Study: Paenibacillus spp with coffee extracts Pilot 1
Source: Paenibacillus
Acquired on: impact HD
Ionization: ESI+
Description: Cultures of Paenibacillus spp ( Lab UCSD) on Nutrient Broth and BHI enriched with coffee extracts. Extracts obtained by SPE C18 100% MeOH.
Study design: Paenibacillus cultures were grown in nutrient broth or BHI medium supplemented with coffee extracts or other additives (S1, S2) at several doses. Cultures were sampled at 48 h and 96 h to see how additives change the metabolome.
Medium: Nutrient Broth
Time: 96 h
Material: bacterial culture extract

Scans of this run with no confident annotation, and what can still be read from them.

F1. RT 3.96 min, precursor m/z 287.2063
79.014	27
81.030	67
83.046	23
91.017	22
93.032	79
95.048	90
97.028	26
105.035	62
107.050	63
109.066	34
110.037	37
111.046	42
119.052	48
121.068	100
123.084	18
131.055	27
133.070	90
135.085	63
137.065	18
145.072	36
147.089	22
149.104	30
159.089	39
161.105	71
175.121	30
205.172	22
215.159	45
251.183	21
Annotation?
No annotation.

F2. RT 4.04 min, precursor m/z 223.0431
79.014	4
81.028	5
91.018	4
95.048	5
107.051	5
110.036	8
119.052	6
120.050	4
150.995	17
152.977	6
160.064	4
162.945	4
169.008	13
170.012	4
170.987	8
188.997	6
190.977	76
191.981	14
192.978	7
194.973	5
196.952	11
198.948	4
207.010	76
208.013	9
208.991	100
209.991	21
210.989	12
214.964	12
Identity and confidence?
Likely inorganic or metal-containing ion. This scan alone may not settle the call. Estimated probability 0.78.

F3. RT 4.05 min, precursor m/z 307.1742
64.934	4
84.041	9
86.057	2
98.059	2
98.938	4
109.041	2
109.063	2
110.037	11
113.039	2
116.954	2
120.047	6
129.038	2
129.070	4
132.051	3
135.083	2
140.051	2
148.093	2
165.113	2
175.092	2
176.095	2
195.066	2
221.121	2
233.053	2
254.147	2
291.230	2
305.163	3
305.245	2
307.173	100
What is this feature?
No annotation.

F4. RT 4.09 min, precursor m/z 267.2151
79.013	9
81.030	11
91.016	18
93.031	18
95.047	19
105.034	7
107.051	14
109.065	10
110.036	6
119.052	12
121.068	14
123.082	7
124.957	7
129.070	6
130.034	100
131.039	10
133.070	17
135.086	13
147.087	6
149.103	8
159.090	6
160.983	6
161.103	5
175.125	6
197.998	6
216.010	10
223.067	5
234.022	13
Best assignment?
No annotation.

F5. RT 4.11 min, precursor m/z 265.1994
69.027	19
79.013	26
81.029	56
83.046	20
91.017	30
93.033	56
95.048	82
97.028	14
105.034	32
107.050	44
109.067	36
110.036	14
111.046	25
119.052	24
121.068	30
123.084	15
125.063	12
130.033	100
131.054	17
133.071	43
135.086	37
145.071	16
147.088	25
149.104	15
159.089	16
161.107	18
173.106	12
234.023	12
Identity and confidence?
No confident match or formula.

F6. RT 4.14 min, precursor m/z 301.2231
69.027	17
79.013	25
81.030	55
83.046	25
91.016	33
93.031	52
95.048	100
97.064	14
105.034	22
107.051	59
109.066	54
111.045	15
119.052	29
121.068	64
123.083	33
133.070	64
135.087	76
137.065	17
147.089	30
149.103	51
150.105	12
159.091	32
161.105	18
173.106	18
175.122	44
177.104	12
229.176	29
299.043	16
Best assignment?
No confident match or formula.

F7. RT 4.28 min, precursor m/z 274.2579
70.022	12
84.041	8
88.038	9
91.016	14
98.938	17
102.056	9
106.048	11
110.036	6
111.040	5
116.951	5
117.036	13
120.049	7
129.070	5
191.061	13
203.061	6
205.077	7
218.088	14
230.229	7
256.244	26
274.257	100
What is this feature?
Unknown.

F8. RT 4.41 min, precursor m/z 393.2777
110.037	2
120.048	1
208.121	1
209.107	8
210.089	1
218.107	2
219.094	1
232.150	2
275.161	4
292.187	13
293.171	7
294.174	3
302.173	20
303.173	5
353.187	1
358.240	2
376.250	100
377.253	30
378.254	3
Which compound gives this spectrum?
Losses from the precursor: NH3 to 376.250. Tentative formulas, best first: C19H41N2O4S+ (58% of fragment height).

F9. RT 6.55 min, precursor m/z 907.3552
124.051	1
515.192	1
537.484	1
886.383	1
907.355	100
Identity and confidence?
Ion formula probably C42H60NaO20+. This scan alone may not settle the call. Estimated probability 0.70.
Peak formulas, by exact mass: 124.051 C7H8O2+• | 515.192 C27H31O10+ | 907.355 precursor

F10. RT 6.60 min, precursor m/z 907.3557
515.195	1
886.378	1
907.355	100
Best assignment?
Ion formula probably C42H60NaO20+. This scan alone may not settle the call. Estimated probability 0.70.

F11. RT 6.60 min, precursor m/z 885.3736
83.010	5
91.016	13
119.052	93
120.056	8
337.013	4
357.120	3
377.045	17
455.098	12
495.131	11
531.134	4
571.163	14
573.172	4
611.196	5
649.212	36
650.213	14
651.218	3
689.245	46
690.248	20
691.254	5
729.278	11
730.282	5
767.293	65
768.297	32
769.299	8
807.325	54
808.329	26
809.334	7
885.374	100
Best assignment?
Ion formula probably C42H61O20+. Another ion of the same compound would help confirm this. Estimated probability 0.66.
Peak formulas, by exact mass: 455.098 C23H19O10+ | 531.134 C22H27O15+ | 571.163 C25H31O15+ | 611.196 C28H35O15+ | 649.212 C31H37O15+ | 729.278 C30H49O20+ | 767.293 C40H47O15+ | 807.325 C36H55O20+ (loss of C6H6) | 885.374 precursor

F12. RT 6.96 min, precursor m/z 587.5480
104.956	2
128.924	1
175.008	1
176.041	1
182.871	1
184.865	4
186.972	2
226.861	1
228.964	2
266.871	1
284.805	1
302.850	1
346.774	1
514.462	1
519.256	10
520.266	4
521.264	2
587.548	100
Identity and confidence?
Likely inorganic or metal-containing ion. This scan alone may not settle the call. Estimated probability 0.78.

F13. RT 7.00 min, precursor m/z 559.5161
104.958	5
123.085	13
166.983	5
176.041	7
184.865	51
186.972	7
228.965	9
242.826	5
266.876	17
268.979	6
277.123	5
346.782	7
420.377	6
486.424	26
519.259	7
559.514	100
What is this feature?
Likely inorganic or metal-containing ion. This scan alone may not settle the call. Estimated probability 0.78.

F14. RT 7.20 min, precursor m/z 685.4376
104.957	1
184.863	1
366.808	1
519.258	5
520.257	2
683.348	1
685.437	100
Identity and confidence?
Ion formula probably C42H63NaO4P+. Another ion of the same compound would help confirm this.

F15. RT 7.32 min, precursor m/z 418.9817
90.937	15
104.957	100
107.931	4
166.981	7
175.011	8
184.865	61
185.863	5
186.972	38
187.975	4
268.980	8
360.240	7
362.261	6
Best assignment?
Likely inorganic or metal-containing ion. Estimated probability 0.80.
